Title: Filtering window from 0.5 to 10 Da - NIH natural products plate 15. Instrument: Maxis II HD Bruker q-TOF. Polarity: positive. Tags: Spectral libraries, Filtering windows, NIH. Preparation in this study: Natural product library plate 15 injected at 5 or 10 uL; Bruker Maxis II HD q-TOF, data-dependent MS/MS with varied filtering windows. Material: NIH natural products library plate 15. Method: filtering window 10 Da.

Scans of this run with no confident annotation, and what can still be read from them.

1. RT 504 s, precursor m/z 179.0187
177.057 63
163.145 104
163.041 106
162.976 63
159.969 145
146.010 42
141.958 220
139.110 50
130.965 40
123.082 42
121.102 64
119.047 134
116.002 42
113.964 61
107.084 51
101.003 999 C2H6NaOS+ (loss of C2H6OS)
97.967 66
95.083 44
What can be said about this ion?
Composition C4H12NaO2S2+; not identified further. This scan alone may not settle the call.

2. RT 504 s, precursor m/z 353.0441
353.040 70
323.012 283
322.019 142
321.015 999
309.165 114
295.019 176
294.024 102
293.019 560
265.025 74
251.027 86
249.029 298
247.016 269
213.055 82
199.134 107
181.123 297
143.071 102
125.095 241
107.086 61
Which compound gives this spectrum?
Formula candidates: C12H14N2NaO7S+ 0.10. Neutral losses: CH4O to 321.015. By mass alone: 143.071 C7H11O3+, 107.086 C8H11+.

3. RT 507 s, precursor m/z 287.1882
269.178 132
252.167 200
251.164 999 C15H23O3+ (loss of 2 H2O)
234.158 112
233.154 738 C15H21O2+ (loss of 3 H2O)
223.171 78 C14H23O2+ (loss of CH2O2 + H2O)
215.144 157 C15H19O+ (loss of H8O4)
209.152 161
205.160 150 C14H21O+ (loss of CH6O4)
187.148 218 C14H19+ (loss of CH8O5)
181.159 69 C12H21O+ (loss of C3H6O4)
173.133 127 C13H17+ (loss of C2H10O5)
167.070 79
163.148 302 C12H19+ (loss of C3H8O5)
163.075 67
151.074 103
119.086 71 C9H11+ (loss of C6H16O5)
95.086 64 C7H11+ (loss of C8H16O5)
What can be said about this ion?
C15H27O5+; most likely C15H26O5 as [M+H]+. No structure assigned.

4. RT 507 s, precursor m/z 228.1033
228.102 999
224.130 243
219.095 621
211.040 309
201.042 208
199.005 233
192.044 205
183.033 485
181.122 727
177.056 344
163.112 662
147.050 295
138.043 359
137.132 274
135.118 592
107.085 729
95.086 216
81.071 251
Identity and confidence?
By mass alone: 137.132 C10H17+, 107.085 C8H11+, 95.086 C7H11+, 81.071 C6H9+.

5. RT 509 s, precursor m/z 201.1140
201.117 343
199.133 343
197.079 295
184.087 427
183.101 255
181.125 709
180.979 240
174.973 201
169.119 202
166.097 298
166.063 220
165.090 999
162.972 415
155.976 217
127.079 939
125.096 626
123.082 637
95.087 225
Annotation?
Tentative composition C10H17O4+. Much of the strong signal is not assigned to this ion.

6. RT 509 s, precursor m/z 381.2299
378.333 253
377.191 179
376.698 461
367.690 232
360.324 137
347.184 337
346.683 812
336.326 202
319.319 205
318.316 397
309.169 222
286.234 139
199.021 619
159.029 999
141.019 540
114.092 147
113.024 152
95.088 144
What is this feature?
Tentative composition C21H33O6+. This scan alone may not settle the call. Much of the strong signal is not assigned to this ion.

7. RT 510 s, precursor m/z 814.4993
422.224 133
421.218 999 C30H29O2+
416.262 97
399.237 166 C21H35O7+
201.114 92 C10H17O4+
199.133 67 C11H19O3+
183.102 51 C10H15O3+
Identity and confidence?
C42H72NO14+; most likely C42H68O14 as [M+NH4]+. No structure assigned.

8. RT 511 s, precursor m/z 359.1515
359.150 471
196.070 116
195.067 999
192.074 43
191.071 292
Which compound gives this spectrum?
Tentative composition C20H23O6+. This scan alone may not settle the call.

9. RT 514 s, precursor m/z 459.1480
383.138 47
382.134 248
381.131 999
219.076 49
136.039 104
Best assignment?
No confident match or formula.

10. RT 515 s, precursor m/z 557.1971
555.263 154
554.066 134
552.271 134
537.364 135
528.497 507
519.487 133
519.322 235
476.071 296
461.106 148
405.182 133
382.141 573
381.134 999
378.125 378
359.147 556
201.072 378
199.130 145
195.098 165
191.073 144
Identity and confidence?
No confident match or formula.

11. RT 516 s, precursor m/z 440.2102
440.206 999 C25H30NO6+ precursor
422.195 54
408.182 59 C24H26NO5+ (loss of CH4O)
382.140 52
381.130 155
372.145 68 C20H22NO6+ (loss of C5H8)
344.150 123 C19H22NO5+ (loss of C6H8O)
340.115 71
326.137 84
304.078 54
303.069 182
302.066 891 C15H12NO6+ (loss of C10H18)
301.071 237 C16H13O6+ (loss of C9H17N)
276.083 60
275.079 232 C14H13NO5+•
274.071 223 C14H12NO5+ (loss of C11H18O)
270.039 87 C14H8NO5+ (loss of C11H22O)
165.018 103 C8H5O4+
Identity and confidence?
Tentative composition C25H30NO6+.

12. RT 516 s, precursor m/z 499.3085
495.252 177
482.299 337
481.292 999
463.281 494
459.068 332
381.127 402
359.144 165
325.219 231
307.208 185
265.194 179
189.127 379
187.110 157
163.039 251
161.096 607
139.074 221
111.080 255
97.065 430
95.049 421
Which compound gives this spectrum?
Composition C30H43O6+; not identified further. This scan alone may not settle the call.

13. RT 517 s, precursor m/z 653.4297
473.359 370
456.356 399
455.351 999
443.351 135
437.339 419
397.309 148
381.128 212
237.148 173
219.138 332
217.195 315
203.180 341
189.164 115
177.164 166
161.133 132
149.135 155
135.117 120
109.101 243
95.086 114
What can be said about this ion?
By mass alone: 161.133 C12H17+, 135.117 C10H15+, 109.101 C8H13+, 95.086 C7H11+.

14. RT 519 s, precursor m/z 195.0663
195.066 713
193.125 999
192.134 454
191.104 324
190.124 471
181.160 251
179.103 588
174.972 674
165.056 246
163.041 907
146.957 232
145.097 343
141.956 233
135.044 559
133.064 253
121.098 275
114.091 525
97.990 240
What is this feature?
Tentative composition C10H11O4+. Possibly formed in the source. Much of the strong signal is not assigned to this ion.

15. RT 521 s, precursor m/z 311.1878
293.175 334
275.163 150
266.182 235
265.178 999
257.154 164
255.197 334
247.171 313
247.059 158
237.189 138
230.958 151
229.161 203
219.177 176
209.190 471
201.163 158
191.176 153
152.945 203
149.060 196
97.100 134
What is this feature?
Tentative composition C17H27O5+. This scan alone may not settle the call.

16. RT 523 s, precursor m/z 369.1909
369.188 999 C17H30NaO7+ precursor
351.178 100 C17H28NaO6+ (loss of H2O)
323.180 48
312.188 26
311.184 47 C15H28NaO5+ (loss of C2H2O2)
293.173 29 C15H26NaO4+ (loss of C2H4O3)
284.194 48
283.190 170 C16H27O4+ (loss of CH3NaO3)
279.191 81
266.182 31
265.182 92 C16H25O3+ (loss of CH5NaO4)
256.197 65
255.195 246 C15H27O3+ (loss of C2H3NaO4)
247.168 37 C14H24NaO2+ (loss of C3H6O5)
238.188 36
237.185 94 C15H25O2+ (loss of C2H5NaO5)
210.193 31
209.190 125 C14H25O+ (loss of C3H5NaO6)
Which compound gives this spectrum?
Tentatively 3-Hydroxytetradecane-1,3,4-tricarboxylate, CCCCCCCCCCC(C(=O)O)C(O)(CCC(=O)O)C(=O)O or a related isomer (C17H30O7, [M+Na]+). Likely class: Carboxylic acids and derivatives.
Ranked candidates for C17H30O7 [M+Na]+: 3-Hydroxytetradecane-1,3,4-tricarboxylate, CCCCCCCCCCC(C(=O)O)C(O)(CCC(=O)O)C(=O)O, p=44% | 2-hydroxytetradecane-1,2,3-tricarboxylic acid, CCCCCCCCCCCC(C(=O)O)C(O)(CC(=O)O)C(=O)O, p=13% | 2,3-dihydroxy-2-tridecanoylbutanedioic acid, CCCCCCCCCCCCC(=O)C(O)(C(=O)O)C(O)C(=O)O, p=6% | 2-hydroxy-2-(2-oxo-2-undecoxyethyl)butanedioic acid, CCCCCCCCCCCOC(=O)CC(O)(CC(=O)O)C(=O)O, p=4% | 1-dodecoxyethane-1,1,2-tricarboxylic acid, CCCCCCCCCCCCOC(CC(=O)O)(C(=O)O)C(=O)O, p=3% | something else, p=30%

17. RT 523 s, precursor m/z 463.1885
463.184 999 C23H33ClNaO6+ precursor
459.243 25
458.243 25
445.180 22
382.132 20
381.130 92
341.161 18
265.187 19
237.088 43 C14H14NaO2+
229.141 27 C10H22NaO4+
221.000 23 C11H6ClO3+
220.081 24
219.076 190 C8H17ClNaO3+
201.013 18
199.016 52
137.041 28
136.039 282
127.075 145 C7H11O2+
Annotation?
C23H33ClNaO6+; most likely C23H33ClO6 as [M+Na]+. No structure assigned. Another ion of the same compound would help confirm this.

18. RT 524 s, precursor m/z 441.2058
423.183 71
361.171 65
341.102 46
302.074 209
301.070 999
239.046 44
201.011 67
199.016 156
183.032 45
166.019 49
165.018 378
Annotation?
Tentative composition C23H34ClO6+. This scan alone may not settle the call. Much of the strong signal is not assigned to this ion.

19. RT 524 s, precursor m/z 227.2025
227.200 199 C14H27O2+ precursor
224.129 253
222.113 232
210.192 125
209.190 839 C14H25O+ (loss of H2O)
192.183 162
191.180 999 C14H23+ (loss of 2 H2O)
153.129 308
152.945 134
149.132 262 C11H17+ (loss of C3H10O2)
139.115 241
135.117 336
125.097 168 C8H13O+ (loss of C6H14O)
111.115 127
111.082 122
109.101 129 C8H13+ (loss of C6H14O2)
97.065 159 C6H9O+ (loss of C8H18O)
83.087 148
Best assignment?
Composition C14H27O2+; not identified further. This scan alone may not settle the call.
Ranked candidates for C14H26O2 [M+H]+: delta-Tetradecalactone, CCCCCCCCCC1CCCC(=O)O1, p=32% | 5-(5-methylnonyl)oxolan-2-one, CCCCC(C)CCCCC1CCC(=O)O1, p=5% | gamma-Tetradecalactone, CCCCCCCCCCC1CCC(=O)O1, p=3% | something else, p=60%

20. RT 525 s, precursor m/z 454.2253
454.222 999 C26H32NO6+ precursor
451.230 16
450.227 36
437.213 49
436.212 127 C26H30NO5+ (loss of H2O)
405.185 16
404.183 53
396.179 56 C23H26NO5+ (loss of C3H6O)
394.162 21
383.166 24
382.165 105 C22H24NO5+ (loss of C4H8O)
380.183 18
366.144 14
365.155 49
364.154 205 C22H22NO4+ (loss of C4H10O2)
340.114 18
204.067 14
73.065 37 C4H9O+
What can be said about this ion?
C26H32NO6+; most likely C26H31NO6 as [M+H]+. No structure assigned.

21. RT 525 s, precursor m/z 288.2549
288.253 999 C16H34NO3+ precursor
285.283 67
285.112 50
285.075 84
269.184 34
265.102 41
229.048 47
228.204 121
227.200 548 C14H27O2+ (loss of C2H7NO)
209.155 94
170.958 44
149.132 41
123.118 35
107.088 30
106.086 202 C4H12NO2+ (loss of C12H22O)
89.079 31
88.077 543 C4H10NO+
81.070 39 C6H9+
Best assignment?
Tentatively Lauryl diethanolamide, CCCCCCCCCCCC(=O)N(CCO)CCO or a related isomer (C16H33NO3, [M+H]+). This scan alone may not settle the call.
Ranked candidates for C16H33NO3 [M+H]+: Lauryl diethanolamide, CCCCCCCCCCCC(=O)N(CCO)CCO, p=54% | something else, p=46%

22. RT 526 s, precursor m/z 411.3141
389.222 96
377.225 56
375.290 44 C24H39O3+ (loss of 2 H2O)
371.210 67
279.232 91 C18H31O2+ (loss of C6H12O3)
197.115 107
180.110 126
179.107 999 C11H15O2+
79.020 58
Annotation?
Composition C24H43O5+; not identified further. This scan alone may not settle the call.
Ranked candidates: CCCCCCCCCC(O)C(C)C(O)C(C=C(C)C1=CC(=O)C(C)CO1)CO as [M+H]+, p=12% | Sorbitan monooleate, CCCCCCCCC=CCCCCCCCC(=O)OCC(O)C1OCC(O)C1O as [M+H-H2O]+, p=6% | CCCCCCCCCC(=O)OCC1(CO)CC(=CC(C(C)C)C(C)C)C(=O)O1 as [M+H]+, p=3% | CCCCCCCCCC(C)(C)C(=O)OCC1(CO)CC(=C(CC)CC)C(=O)O1 as [M+H]+, p=3% | something else, p=76%

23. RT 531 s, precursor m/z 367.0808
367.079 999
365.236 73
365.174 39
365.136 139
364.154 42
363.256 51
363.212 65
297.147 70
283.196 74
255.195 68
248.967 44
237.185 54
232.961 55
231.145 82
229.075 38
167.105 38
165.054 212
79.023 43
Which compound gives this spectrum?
Tentative composition C18H16NaO7+.

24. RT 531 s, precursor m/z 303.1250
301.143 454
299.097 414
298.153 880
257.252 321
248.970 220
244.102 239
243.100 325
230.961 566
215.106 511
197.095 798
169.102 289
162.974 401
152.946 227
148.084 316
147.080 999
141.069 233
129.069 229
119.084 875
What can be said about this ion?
Tentative composition C17H19O5+. Much of the strong signal is not assigned to this ion.

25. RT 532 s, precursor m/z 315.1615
315.159 520 C19H23O4+ precursor
298.150 205
297.148 999 C19H21O3+ (loss of H2O)
257.117 100 C16H17O3+ (loss of C3H6O)
256.105 105
255.101 635 C16H15O3+ (loss of C3H8O)
242.088 106
241.086 874 C15H13O3+ (loss of C4H10O)
239.161 44
223.075 62
201.054 47 C12H9O3+ (loss of C7H14O)
162.972 57
What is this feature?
Tentatively C=CC(C)(C)c1cc2cc3c(cc2oc1=O)OC(C(C)(C)O)C3 (C19H22O4, [M+H]+). Likely class: Coumarins and derivatives.
Ranked candidates for C19H22O4 [M+H]+: C=CC(C)(C)c1cc2cc3c(cc2oc1=O)OC(C(C)(C)O)C3, p=55% | C=CC(C)(C)c1cc2ccc3c(c2oc1=O)CC(C(C)(C)O)O3, p=5% | something else, p=40%
